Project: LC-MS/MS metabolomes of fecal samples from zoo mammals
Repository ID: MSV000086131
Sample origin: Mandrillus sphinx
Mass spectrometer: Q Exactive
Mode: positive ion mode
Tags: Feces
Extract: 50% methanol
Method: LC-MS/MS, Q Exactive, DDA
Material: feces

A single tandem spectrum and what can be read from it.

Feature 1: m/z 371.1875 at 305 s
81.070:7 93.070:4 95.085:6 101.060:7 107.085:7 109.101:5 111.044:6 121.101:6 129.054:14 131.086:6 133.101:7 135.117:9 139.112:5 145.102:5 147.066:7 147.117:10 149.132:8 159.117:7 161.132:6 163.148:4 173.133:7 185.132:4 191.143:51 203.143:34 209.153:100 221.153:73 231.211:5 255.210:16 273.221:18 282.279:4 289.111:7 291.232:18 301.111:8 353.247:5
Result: Neutral losses: SO3 to 291.232. Candidate ion formulas, none certain: C19H31O5S+ (score 0.72, explains 92%). Under C19H31O5S+: assigned ions: 291.232 C19H31O2+, 289.111 C13H21O5S+, 273.221 C19H29O+, 231.211 C17H27+, 221.153 C14H21O2+, 209.153 C13H21O2+, 203.143 C14H19O+, 191.143 C13H19O+, 173.133 C13H17+, 163.148 C12H19+, 161.132 C12H17+, 159.117 C12H15+, 149.132 C11H17+, 147.117 C11H15+, 147.066 C6H11O4+, 145.102 C11H13+, 139.112 C9H15O+, 135.117 C10H15+, 133.101 C10H13+, 131.086 C10H11+, 129.054 C6H9O3+, 121.101 C9H13+, 111.044 C6H7O2+, 109.101 C8H13+, 107.085 C8H11+, 101.060 C5H9O2+, 95.085 C7H11+, 81.070 C6H9+.
